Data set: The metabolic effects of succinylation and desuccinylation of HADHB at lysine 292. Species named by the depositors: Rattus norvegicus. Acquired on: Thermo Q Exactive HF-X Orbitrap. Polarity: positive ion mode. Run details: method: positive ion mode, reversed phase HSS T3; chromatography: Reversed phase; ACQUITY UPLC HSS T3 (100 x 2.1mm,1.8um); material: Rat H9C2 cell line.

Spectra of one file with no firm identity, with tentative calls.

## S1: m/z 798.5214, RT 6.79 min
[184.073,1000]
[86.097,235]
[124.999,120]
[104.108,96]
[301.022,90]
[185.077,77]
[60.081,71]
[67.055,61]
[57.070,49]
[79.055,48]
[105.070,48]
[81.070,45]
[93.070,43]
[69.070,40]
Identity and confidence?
By mass alone: 104.108 C5H14NO+, 86.097 C5H12N+, 67.055 C5H7+, 60.081 C3H10N+.

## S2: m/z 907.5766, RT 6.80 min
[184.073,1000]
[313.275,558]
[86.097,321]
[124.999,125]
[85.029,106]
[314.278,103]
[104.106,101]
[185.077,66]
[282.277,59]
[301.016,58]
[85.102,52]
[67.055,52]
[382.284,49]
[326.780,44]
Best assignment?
By mass alone: 104.106 C5H14NO+, 86.097 C5H12N+, 85.029 C4H5O2+, 67.055 C5H7+.

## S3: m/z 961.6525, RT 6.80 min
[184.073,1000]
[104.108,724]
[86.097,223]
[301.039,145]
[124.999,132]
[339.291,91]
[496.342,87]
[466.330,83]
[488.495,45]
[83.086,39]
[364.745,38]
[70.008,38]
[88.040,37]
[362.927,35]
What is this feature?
By mass alone: 104.108 C5H14NO+, 86.097 C5H12N+. Commonly read as 104.108 (choline), though other structures fit.

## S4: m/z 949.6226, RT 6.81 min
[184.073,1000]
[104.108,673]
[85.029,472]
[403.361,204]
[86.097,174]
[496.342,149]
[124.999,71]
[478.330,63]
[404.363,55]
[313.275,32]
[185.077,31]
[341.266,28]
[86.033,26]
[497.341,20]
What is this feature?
By mass alone: 104.108 C5H14NO+, 86.097 C5H12N+, 85.029 C4H5O2+. Commonly read as 104.108 (choline), though other structures fit.

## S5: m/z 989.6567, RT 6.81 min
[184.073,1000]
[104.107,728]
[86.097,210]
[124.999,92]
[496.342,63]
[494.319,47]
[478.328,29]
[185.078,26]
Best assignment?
By mass alone: 104.107 C5H14NO+, 86.097 C5H12N+. Commonly read as 104.107 (choline), though other structures fit.

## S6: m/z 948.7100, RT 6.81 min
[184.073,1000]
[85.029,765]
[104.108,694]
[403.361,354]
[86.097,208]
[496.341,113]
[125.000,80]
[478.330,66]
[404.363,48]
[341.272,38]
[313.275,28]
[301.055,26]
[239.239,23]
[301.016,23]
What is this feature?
By mass alone: 104.108 C5H14NO+, 86.097 C5H12N+, 85.029 C4H5O2+. Commonly read as 104.108 (choline), though other structures fit.

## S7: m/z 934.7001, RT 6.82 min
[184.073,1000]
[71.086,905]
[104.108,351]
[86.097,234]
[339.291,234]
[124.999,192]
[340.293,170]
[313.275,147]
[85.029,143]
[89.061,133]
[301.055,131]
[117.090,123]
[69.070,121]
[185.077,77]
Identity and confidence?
By mass alone: 104.108 C5H14NO+, 86.097 C5H12N+, 85.029 C4H5O2+, 71.086 C5H11+, 69.070 C5H9+. Commonly read as 104.108 (choline), though other structures fit.

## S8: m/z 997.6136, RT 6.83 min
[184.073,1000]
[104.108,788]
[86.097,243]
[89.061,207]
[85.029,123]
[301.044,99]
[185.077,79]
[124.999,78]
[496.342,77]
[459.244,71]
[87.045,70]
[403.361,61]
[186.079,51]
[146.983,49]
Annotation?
By mass alone: 104.108 C5H14NO+, 89.061 C4H9O2+, 87.045 C4H7O2+, 86.097 C5H12N+, 85.029 C4H5O2+. Commonly read as 104.108 (choline), 89.061 (polyethylene glycol unit), though other structures fit.
